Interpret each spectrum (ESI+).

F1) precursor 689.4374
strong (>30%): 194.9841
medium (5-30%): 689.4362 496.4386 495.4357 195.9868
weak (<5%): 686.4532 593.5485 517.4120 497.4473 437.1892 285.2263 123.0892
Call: Ion formula probably C34H67NaO10P+. Eluted at 6.5 min.

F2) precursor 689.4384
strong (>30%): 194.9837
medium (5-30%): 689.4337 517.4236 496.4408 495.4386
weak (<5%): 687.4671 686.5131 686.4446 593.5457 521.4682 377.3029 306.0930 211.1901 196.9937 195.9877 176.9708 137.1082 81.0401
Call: Ion formula probably C34H67NaO10P+. Eluted at 6.5 min.

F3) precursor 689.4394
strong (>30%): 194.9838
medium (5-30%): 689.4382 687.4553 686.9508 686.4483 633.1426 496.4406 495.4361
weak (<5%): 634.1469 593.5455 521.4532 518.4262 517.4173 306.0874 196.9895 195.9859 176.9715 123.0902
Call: Ion formula probably C34H67NaO10P+. Eluted at 6.6 min.

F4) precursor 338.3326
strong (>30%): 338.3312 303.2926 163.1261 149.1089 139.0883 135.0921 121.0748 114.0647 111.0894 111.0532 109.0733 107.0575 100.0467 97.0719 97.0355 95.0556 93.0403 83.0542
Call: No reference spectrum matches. No formula scored well. Small ions: 135.0921 C8H11N2+. Eluted at 6.8 min.

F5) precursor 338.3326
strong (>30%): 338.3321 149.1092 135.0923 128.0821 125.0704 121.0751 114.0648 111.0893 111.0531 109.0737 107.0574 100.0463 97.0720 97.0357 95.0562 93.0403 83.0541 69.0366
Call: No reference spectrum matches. No formula scored well. Small ions: 128.0821 C5H10N3O+. Eluted at 6.8 min.

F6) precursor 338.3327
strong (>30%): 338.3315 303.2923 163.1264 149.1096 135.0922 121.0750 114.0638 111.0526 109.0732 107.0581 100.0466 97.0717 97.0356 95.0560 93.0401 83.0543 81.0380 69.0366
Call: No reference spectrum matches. No formula scored well. Small ions: 135.0922 C8H11N2+. Eluted at 6.8 min.

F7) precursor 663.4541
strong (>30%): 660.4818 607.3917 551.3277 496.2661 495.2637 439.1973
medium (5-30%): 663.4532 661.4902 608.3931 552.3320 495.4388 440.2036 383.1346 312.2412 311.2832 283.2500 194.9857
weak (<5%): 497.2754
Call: The ion is C42H64O4P+. This scan alone may not settle the call. Eluted at 7.1 min.

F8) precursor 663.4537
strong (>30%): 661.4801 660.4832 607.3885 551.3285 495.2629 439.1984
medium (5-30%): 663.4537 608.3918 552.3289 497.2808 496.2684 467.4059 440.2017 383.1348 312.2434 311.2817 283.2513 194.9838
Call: The ion is C42H64O4P+. This scan alone may not settle the call. Some main peaks are unassigned, so the spectrum may be mixed. Eluted at 7.1 min.

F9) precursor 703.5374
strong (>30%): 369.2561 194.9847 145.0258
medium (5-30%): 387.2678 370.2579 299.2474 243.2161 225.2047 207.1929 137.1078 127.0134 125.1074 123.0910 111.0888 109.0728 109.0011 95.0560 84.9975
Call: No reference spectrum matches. No formula scored well. Small ions: 137.1078 C8H13N2+, 125.1074 C7H13N2+. Eluted at 7.1 min.

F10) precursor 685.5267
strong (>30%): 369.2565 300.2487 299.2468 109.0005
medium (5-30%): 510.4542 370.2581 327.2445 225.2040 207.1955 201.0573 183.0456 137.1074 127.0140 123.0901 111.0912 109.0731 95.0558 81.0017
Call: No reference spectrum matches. No formula scored well. Small ions: 137.1074 C8H13N2+, 111.0912 C6H11N2+. Eluted at 7.1 min.

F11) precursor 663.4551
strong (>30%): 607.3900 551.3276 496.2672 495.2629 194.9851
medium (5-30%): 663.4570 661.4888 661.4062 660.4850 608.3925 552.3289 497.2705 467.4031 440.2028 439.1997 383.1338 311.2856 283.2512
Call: C42H63O4P, seen as [M+H]+; assigned to Tris(2,4-di-tert-butylphenyl)phosphate, CC(C)(C)c1ccc(OP(=O)(Oc2ccc(C(C)(C)C)cc2C(C)(C)C)Oc2ccc(C(C)(C)C)cc2C(C)(C)C)c(C(C)(C)C)c1. Eluted at 7.2 min.

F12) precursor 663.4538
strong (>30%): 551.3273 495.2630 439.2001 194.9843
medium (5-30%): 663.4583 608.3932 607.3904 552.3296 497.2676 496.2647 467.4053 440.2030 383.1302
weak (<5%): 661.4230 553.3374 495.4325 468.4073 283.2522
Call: The ion is C42H64O4P+. This scan alone may not settle the call. Eluted at 7.2 min.

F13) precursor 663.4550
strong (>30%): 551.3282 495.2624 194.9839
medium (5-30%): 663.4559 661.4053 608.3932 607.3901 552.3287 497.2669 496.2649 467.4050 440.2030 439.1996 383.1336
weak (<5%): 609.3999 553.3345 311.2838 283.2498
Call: The ion is C42H64O4P+. This scan alone may not settle the call. Eluted at 7.2 min.

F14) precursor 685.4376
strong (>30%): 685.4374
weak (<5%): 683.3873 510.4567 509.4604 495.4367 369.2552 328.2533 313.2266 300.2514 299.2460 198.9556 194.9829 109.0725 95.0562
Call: Ion formula probably C37H67O7P2+. This scan alone may not settle the call. Eluted at 7.2 min.

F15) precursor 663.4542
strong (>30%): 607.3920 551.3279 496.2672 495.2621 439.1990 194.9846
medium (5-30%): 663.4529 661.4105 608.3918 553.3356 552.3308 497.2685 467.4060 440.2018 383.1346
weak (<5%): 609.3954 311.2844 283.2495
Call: The ion is C42H64O4P+. This scan alone may not settle the call. Eluted at 7.3 min.

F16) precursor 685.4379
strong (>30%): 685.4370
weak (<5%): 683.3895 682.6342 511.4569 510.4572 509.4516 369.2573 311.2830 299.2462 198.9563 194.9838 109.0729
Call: Ion formula probably C37H67O7P2+. This scan alone may not settle the call. Eluted at 7.3 min.

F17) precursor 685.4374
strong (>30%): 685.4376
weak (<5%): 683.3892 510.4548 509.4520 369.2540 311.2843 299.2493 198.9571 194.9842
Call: Ion formula probably C37H67O7P2+. This scan alone may not settle the call. Eluted at 7.3 min.

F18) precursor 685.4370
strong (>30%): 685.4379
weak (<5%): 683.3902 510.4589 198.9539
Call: Ion formula probably C42H63NaO4P+. This ion alone may not settle the call. Eluted at 7.3 min.

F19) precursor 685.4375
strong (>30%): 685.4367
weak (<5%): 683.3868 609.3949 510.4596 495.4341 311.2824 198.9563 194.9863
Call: Ion formula probably C42H63NaO4P+. This ion alone may not settle the call. Eluted at 7.4 min.

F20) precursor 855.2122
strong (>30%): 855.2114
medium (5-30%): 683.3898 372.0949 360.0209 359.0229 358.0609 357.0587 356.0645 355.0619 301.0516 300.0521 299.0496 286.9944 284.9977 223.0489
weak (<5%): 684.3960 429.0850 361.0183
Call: Ion formula probably C42H40NaO18+. This scan alone may not settle the call. Eluted at 7.6 min.

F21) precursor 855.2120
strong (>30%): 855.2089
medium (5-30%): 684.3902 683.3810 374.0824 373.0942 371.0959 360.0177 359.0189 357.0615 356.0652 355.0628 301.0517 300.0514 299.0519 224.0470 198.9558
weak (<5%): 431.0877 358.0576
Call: Ion formula probably C42H40NaO18+. This scan alone may not settle the call. Eluted at 7.7 min.

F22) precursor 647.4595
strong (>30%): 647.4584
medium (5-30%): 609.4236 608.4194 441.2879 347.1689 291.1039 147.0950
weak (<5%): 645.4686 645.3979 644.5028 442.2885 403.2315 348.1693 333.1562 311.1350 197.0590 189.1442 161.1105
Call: Ion formula probably C42H64O3P+. This spectrum alone may not be enough to confirm it. Eluted at 7.9 min.

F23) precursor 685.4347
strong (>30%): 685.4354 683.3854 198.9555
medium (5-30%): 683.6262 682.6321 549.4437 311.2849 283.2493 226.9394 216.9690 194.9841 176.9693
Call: Ion formula probably C42H63NaO4P+. This ion alone may not settle the call. Eluted at 8.2 min.

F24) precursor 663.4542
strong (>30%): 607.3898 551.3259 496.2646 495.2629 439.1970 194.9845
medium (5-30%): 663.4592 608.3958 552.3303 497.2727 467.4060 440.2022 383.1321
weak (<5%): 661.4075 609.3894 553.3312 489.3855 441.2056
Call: The ion is C42H64O4P+. This scan alone may not settle the call. Eluted at 8.3 min.

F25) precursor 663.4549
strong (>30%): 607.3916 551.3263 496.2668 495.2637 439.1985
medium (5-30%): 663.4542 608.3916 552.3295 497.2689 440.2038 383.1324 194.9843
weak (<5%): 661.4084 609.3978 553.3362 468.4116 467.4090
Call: The ion is C42H64O4P+. Eluted at 8.3 min.

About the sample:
Sample origin: Micrococcus sp.
Acquired on: impact HD
Study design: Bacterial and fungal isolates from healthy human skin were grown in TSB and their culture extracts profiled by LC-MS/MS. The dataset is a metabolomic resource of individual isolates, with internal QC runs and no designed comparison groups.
This injection: material: culture extract of skin isolate; extract: SPE HLB, 100% MeOH elution; setting: human skin isolate; medium: TSB
Dataset: Human Skin Microbiome Isolates
Tags: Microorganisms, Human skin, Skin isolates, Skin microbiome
